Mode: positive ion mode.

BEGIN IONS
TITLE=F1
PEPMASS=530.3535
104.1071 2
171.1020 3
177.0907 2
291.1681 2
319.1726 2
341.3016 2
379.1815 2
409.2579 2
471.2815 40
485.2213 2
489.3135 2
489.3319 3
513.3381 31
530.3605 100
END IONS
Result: Losses from the precursor: C3H9N to 471.2815. Low-mass fragments fit 171.1020 C9H15O3+, 104.1071 C5H14NO+. It comes off at 2.2 min.

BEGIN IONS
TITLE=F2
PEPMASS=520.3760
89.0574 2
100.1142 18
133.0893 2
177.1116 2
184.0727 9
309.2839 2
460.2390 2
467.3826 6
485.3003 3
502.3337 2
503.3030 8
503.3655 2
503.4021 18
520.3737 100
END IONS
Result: Tentative composition C27H55NO6P+. It comes off at 3.3 min.

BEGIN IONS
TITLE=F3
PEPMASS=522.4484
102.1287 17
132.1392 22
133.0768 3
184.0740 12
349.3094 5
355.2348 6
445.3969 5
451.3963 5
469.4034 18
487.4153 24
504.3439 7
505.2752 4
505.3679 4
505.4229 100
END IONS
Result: Losses from the precursor: NH3 to 505.4229. Candidate ion formulas, none certain: C32H60NO4+ (score 0.46, explains 40%). It comes off at 3.3 min.

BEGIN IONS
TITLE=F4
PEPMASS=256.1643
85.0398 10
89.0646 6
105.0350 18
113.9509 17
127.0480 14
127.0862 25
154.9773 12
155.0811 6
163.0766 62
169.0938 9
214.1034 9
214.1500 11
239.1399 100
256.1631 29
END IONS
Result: Low-mass fragments fit 85.0398 C3H5N2O+. It comes off at 3.4 min.

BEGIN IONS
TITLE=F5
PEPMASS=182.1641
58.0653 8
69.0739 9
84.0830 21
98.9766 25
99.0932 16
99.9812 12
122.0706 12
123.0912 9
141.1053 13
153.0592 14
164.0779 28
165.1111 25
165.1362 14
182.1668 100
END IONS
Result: Losses from the precursor: C3H9N to 123.0912. Low-mass fragments fit 123.0912 C7H11N2+, 58.0653 C3H8N+. It comes off at 3.9 min.

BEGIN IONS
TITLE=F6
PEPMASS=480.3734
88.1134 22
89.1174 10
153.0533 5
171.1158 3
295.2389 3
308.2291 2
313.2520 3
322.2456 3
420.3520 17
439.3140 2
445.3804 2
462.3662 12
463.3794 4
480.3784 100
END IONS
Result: Losses from the precursor: C2H4O2 to 420.3520. Low-mass fragments fit 171.1158 C13H15+. It comes off at 4.1 min.

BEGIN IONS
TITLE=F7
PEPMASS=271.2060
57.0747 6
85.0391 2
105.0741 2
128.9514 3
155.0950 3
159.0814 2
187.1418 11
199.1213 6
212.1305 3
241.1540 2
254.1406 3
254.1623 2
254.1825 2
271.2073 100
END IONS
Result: No confident match or formula. It comes off at 4.5 min.

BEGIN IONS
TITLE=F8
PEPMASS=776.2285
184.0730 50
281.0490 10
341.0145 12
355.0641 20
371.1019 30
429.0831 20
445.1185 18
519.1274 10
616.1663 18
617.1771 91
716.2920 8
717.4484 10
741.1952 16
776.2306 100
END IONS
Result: Likely siloxane background ion. A better scan would help confirm this. It comes off at 5.5 min.

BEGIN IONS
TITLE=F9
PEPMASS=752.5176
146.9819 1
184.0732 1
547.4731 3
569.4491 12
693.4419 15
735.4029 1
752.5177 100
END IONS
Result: Ion formula C40H76NNaO8P+; adduct and structure open. Class: Glycerophospholipids. It comes off at 5.8 min.
Annotated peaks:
752.5177: C40H76NNaO8P+ (precursor)
547.4731: C35H63O4+
146.9819: C2H5NaO4P+

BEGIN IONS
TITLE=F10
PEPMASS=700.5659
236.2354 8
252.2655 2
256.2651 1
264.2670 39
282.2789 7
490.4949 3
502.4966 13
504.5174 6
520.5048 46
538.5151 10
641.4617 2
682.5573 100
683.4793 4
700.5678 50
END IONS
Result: Losses from the precursor: H2O to 682.5573, C6H10O5 to 538.5151, C6H12O6 to 520.5048. Candidate ion formulas, none certain: C38H79NNaO8+ (score 0.36, explains 73%). It comes off at 6.2 min.

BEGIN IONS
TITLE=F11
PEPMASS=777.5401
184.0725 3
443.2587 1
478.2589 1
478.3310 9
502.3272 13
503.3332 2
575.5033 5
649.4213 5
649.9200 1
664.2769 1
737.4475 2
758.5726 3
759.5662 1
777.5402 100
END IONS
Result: Tentative composition C45H78O8P+. This ion alone may not settle the call. It comes off at 6.4 min.

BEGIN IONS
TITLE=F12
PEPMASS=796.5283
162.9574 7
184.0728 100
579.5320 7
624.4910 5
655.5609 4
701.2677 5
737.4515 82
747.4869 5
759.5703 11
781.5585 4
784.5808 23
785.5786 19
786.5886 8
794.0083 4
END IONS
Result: Tentative composition C42H80KNO8P+. It comes off at 6.5 min.
Annotated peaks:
737.4515: C39H71KO8P+
579.5320: C37H71O4+

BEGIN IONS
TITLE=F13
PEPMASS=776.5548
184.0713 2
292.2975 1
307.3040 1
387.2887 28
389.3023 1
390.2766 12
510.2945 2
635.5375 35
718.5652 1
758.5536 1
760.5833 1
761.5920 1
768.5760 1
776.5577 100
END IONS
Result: Ion formula C45H79NO7P+; adduct and structure open. Class: Glycerophospholipids. It comes off at 6.8 min.
Annotated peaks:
776.5577: C45H79NO7P+ (precursor)
390.2766: C20H41NO4P+
387.2887: C25H39O3+

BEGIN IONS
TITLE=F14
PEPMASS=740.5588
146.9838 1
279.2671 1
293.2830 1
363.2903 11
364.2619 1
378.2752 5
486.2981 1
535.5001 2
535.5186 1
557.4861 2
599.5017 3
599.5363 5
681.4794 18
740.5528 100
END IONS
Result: Ion C40H80NNaO7P+, likely [M+Na]+ of C40H80NO7P; structure open. Class: Glycerophospholipids. It comes off at 7.2 min.
Annotated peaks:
740.5528: C40H80NNaO7P+ (precursor)
681.4794: C37H71NaO7P+
599.5363: C38H72NaO3+
363.2903: C23H39O3+
293.2830: C20H37O+
279.2671: C19H35O+
146.9838: C4H4O4P+

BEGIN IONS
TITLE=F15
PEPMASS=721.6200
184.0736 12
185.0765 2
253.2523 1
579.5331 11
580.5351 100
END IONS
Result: Candidate ion formulas, none certain: C40H86N2O6P+ (score 0.08, explains 100%). It comes off at 7.3 min.

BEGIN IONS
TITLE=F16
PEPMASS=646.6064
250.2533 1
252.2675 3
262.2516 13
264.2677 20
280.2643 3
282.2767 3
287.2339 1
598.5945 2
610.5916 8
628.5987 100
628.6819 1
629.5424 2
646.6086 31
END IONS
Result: Losses from the precursor: H2O to 628.5987. Candidate ion formulas, none certain: C37H80N3O5+ (score 0.13, explains 74%). It comes off at 8.1 min.

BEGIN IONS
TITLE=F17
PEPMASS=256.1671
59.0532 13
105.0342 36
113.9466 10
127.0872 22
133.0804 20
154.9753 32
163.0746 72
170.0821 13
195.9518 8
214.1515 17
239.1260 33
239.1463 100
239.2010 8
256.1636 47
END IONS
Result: Low-mass fragments fit 127.0872 C6H11N2O+. It comes off at 8.3 min.

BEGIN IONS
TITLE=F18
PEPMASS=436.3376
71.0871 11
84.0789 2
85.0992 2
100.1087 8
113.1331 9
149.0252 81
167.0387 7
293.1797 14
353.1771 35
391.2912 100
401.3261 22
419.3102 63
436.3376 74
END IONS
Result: Losses from the precursor: NH3 to 419.3102. Low-mass fragments fit 113.1331 C8H17+. It comes off at 8.5 min.

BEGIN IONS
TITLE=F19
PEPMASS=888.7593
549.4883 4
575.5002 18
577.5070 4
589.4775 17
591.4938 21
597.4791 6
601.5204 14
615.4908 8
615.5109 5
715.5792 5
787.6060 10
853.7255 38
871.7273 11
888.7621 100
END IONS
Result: Tentative composition C55H102NO7+. A better scan would help confirm this. It comes off at 9.1 min.

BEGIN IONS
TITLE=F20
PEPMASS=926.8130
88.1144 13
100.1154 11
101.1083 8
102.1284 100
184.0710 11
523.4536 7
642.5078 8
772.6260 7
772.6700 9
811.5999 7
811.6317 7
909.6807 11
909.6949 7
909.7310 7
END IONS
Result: Tentative composition C59H108NO6+. Class: Glycerolipids. A better scan would help confirm this. It comes off at 9.8 min.
Annotated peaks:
642.5078: C40H68NO5+

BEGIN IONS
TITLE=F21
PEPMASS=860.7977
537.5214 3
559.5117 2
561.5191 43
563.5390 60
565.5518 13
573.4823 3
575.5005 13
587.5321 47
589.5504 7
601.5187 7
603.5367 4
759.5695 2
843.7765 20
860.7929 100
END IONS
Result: Tentative composition C55H104NO5+. What was isolated is the M+2 isotope of that ion. It comes off at 10.8 min.

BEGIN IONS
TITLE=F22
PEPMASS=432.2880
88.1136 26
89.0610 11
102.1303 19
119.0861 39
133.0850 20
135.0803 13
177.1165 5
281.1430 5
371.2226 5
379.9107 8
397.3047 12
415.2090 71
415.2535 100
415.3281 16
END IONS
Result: Low-mass fragments fit 135.0803 C9H11O+, 119.0861 C9H11+. It comes off at 11.9 min.

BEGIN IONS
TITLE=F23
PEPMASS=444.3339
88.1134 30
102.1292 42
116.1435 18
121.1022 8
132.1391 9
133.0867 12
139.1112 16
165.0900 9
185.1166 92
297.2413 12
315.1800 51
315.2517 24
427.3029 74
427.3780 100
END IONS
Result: Low-mass fragments fit 116.1435 C7H18N+. It comes off at 12.7 min.

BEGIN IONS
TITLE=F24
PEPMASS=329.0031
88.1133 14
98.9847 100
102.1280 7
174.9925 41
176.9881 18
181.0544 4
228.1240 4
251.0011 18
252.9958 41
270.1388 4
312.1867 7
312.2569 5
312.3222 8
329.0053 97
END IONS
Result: Low-mass fragments fit 102.1280 C6H16N+. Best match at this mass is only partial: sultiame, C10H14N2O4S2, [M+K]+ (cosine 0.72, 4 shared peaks). It comes off at 15.2 min.

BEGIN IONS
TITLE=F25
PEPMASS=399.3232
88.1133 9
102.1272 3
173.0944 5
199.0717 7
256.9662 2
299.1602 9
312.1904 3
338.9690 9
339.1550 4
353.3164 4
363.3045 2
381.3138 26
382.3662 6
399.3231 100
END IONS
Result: Tentative composition C27H43O2+. It comes off at 16.3 min.

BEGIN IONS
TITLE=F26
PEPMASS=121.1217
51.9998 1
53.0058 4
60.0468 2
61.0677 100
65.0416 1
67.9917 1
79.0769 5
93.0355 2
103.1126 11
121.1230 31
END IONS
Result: Tentative composition C6H17O2+. Much of the strong signal is not assigned to this ion. It comes off at 17.0 min.

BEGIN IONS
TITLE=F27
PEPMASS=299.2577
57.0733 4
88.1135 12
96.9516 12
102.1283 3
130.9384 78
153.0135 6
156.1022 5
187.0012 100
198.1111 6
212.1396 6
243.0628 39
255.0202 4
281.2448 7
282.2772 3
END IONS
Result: Tentative composition C18H35O3+. The call may need more than this one scan. Much of the strong signal is not assigned to this ion. It comes off at 17.2 min.

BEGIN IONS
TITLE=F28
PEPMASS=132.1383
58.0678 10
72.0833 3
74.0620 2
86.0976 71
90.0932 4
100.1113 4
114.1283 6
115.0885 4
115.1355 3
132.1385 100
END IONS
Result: Ion formula C7H18NO+; adduct and structure open. A better scan would help confirm this. It comes off at 17.8 min.

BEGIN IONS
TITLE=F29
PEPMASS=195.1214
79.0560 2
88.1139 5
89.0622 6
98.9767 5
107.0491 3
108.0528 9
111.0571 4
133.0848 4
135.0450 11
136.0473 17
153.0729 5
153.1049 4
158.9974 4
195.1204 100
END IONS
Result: Tentative composition C11H16NO2+. What was isolated is the M+1 isotope of that ion. It comes off at 18.0 min.

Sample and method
Species: Homo sapiens
Material: postmortem serum
Clinical group: control (non-SIDS death)
Method: positive mode
Title: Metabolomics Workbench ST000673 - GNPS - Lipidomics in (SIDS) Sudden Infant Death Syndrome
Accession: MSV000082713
